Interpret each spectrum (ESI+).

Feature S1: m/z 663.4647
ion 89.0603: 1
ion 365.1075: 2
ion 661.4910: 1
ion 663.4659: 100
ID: Ion formula probably C33H68NaO11+. Another ion of the same compound would help confirm this. RT = 8.1 min

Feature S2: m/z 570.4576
ion 89.0603: 48 "C4H9O2+"
ion 133.0871: 100
ion 134.0901: 8
ion 177.1115: 36 "C8H17O4+"
ion 327.2042: 13
ion 371.2271: 49 "C16H35O9+"
ion 372.2276: 13
ion 570.4625: 7 "precursor"
ID: Ion C29H64NO9+, likely [M+NH4]+ of C29H60O9; structure open. A better scan would help confirm this. RT = 8.1 min.
Possible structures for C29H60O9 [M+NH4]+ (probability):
  CCCCCCCCCCCCCOCCOCCOCCOCCOCCOCCOCCOCCO: 0.16
  none of these: 0.84

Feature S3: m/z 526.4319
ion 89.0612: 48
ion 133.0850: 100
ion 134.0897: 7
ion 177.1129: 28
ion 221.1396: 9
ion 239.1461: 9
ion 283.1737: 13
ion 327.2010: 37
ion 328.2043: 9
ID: Ion formula probably C27H60NO8+. The call may need more than this one scan. RT = 8.1 min

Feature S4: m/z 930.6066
ion 184.0748: 4
ion 188.0929: 9
ion 203.1804: 5 "C15H23+"
ion 220.0374: 6 "C7H11NO5P+"
ion 304.0817: 6 "C15H14NO6+"
ion 341.3060: 14 "C21H41O3+"
ion 342.3052: 5
ion 627.5348: 100 "C41H71O4+"
ion 628.5420: 40 "C37H75NO4P+"
ion 629.5391: 9
ion 846.5681: 7 "C48H81NO9P+ (loss of CH8O4)"
ion 847.5790: 4
ID: Ion C49H89NO13P+, likely [M+H]+ of C49H88NO13P; structure open. RT = 9.3 min.
Possible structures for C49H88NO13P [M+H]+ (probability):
  CCCCCC=CCC=CCC=CCC=CCCCC(=O)OC(COC(=O)CCCCCCCCCCCCCCCCC)COP(=O)(O)OCCNCC1(O)OCC(O)C(O)C1O: 0.30
  none of these: 0.70

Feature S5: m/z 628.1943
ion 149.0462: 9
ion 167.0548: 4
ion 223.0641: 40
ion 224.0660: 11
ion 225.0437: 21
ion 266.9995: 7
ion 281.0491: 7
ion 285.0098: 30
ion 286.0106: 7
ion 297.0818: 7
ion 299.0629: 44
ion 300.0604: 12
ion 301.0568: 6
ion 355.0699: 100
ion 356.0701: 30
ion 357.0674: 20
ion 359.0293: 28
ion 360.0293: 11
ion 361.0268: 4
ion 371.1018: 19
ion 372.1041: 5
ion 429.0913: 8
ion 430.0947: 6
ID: Reads as siloxane background ion. RT = 9.5 min

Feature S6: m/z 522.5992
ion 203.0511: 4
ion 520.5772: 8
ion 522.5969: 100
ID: Ion formula probably C36H76N+. A better scan would help confirm this. RT = 9.9 min

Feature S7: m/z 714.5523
ion 233.2268: 4 "C17H29+"
ion 250.2525: 11 "C17H32N+"
ion 262.2531: 100 "C18H32N+"
ion 263.2556: 22
ion 272.2594: 6 "C16H34NO2+"
ion 280.2630: 13 "C18H34NO+"
ion 504.4789: 5 "C33H62NO2+"
ion 516.4775: 23 "C34H62NO2+"
ion 517.4809: 10
ion 518.4917: 5 "C34H64NO2+"
ion 534.4877: 18 "C34H64NO3+"
ion 535.4916: 8
ion 696.5416: 7 "C40H74NO8+ (loss of H2O)"
ID: Tentatively the lipid HexCer 34:2;O3 (C40H75NO9, [M+H]+). RT = 9.9 min

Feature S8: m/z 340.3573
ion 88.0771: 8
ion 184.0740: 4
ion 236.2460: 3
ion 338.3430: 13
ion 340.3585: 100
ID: The ion is C22H46NO+. RT = 10.0 min

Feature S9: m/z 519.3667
ion 270.3131: 20
ion 409.3289: 22 "C23H46NaO4+"
ion 519.3651: 100 "precursor"
ID: Ion formula probably C29H52NaO6+. RT = 10.5 min

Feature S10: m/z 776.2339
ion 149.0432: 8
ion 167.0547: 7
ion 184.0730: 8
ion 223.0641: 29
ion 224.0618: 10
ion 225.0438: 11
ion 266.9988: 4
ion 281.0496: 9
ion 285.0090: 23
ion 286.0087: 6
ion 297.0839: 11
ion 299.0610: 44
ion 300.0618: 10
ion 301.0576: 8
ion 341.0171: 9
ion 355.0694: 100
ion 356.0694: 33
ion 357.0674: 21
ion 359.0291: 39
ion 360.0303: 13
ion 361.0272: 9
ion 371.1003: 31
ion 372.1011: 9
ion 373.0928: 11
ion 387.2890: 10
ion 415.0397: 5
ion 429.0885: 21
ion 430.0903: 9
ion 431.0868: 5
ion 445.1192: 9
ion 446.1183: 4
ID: Reads as siloxane background ion. RT = 10.5 min

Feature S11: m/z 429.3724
ion 137.0569: 5
ion 137.0950: 6
ion 147.1208: 5
ion 149.0968: 14 "C10H13O+"
ion 151.0740: 4
ion 159.1156: 8
ion 163.0771: 5
ion 163.1112: 20 "C11H15O+"
ion 164.1143: 5
ion 165.0911: 100 "C10H13O2+"
ion 166.0938: 13
ion 173.1310: 4
ion 175.0781: 4
ion 175.1096: 4
ion 177.0906: 18 "C11H13O2+"
ion 187.1127: 5 "C13H15O+"
ion 189.1287: 5
ion 191.1053: 11
ion 201.1295: 9
ion 203.1026: 7
ion 205.1203: 14
ion 215.1445: 5
ion 219.1381: 11 "C14H19O2+"
ion 289.2156: 4 "C19H29O2+"
ion 303.2347: 7
ion 317.2484: 5 "C21H33O2+"
ion 429.3730: 20 "precursor"
ID: The ion is C29H49O2+. A better scan would help confirm this. RT = 10.7 min.
Possible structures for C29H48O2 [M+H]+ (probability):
  Cc1c(C)c2c(c(C)c1O)CCC(C)(C=CCC(C)CCCC(C)CCCC(C)C)O2: 0.23
  none of these: 0.77

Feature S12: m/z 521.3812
ion 95.0863: 2 "C7H11+"
ion 109.1005: 5 "C8H13+"
ion 155.1428: 4 "C10H19O+"
ion 183.1726: 4
ion 189.0048: 2
ion 270.3188: 4
ion 271.1897: 14 "C15H27O4+"
ion 272.1942: 2
ion 293.1714: 6 "C15H26NaO4+"
ion 299.2201: 14 "C15H32NaO4+"
ion 300.2229: 4
ion 321.2026: 5 "C17H30NaO4+"
ion 327.2552: 9
ion 328.2528: 3
ion 349.2314: 5
ion 355.2850: 5 "C21H39O4+"
ion 383.3188: 3
ion 384.3214: 3
ion 411.3463: 21
ion 412.3493: 7
ion 433.3295: 10 "C25H46NaO4+ (loss of C4H8O2)"
ion 434.3365: 4
ion 518.5725: 3
ion 519.3521: 2
ion 519.5554: 3
ion 521.3821: 100 "precursor"
ID: Ion C29H54NaO6+, likely [M+Na]+ of C29H54O6; structure open. Likely class: Glycerolipids. RT = 10.8 min

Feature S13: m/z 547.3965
ion 99.0808: 3 "C6H11O+"
ion 109.1043: 2
ion 135.1171: 2 "C10H15+"
ion 243.1599: 13 "C13H23O4+"
ion 244.1610: 3
ion 247.2405: 2
ion 265.1431: 4 "C15H21O4+"
ion 265.2501: 3 "C16H34NaO+"
ion 409.3333: 11 "C25H45O4+"
ion 410.3356: 3
ion 431.3115: 5
ion 437.3623: 20
ion 438.3621: 2
ion 439.3715: 2
ion 459.3443: 7 "C27H48NaO4+ (loss of C4H8O2)"
ion 460.3492: 4
ion 494.0085: 2
ion 545.3679: 3
ion 545.4073: 3
ion 547.3979: 100 "precursor"
ID: Ion formula probably C31H56NaO6+. RT = 10.9 min

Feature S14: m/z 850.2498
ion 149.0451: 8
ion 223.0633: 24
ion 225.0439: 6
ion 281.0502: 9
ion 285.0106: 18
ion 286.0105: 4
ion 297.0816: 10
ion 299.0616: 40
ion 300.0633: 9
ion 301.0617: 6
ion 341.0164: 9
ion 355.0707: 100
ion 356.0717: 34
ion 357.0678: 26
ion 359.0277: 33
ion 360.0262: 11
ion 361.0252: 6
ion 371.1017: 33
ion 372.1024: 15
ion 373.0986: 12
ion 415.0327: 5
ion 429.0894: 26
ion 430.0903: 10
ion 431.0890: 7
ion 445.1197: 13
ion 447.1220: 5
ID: Reads as siloxane background ion. RT = 10.9 min

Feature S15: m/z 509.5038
ion 226.2178: 24 "C14H28NO+"
ion 253.2616: 15
ion 254.2478: 100 "C16H32NO+"
ion 255.2529: 17
ion 271.2739: 10 "C16H35N2O+"
ion 281.2943: 14 "C18H37N2+"
ion 282.2796: 94 "C18H36NO+"
ion 283.2821: 19
ion 284.2841: 5
ion 299.3067: 12 "C18H39N2O+"
ion 300.3101: 7
ion 310.3076: 18
ID: [M+H]+ of C32H64N2O2; a weak lead is N-[2-(tetradecanoylamino)ethyl]hexadecanamide, CCCCCCCCCCCCCCCC(=O)NCCNC(=O)CCCCCCCCCCCCC or something close to it. RT = 11.2 min.
Possible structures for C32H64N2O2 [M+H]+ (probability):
  N-[2-(tetradecanoylamino)ethyl]hexadecanamide, CCCCCCCCCCCCCCCC(=O)NCCNC(=O)CCCCCCCCCCCCC: 0.50
  none of these: 0.50

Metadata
Source given for the study: food metagenome
Mass spectrometer: maXis
Material: Pomegranate_raw
Method: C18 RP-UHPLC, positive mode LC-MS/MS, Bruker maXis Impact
Food description: pomegranite
Extract: ethanol
Project: GFOP - Food - Plate22 grain complex
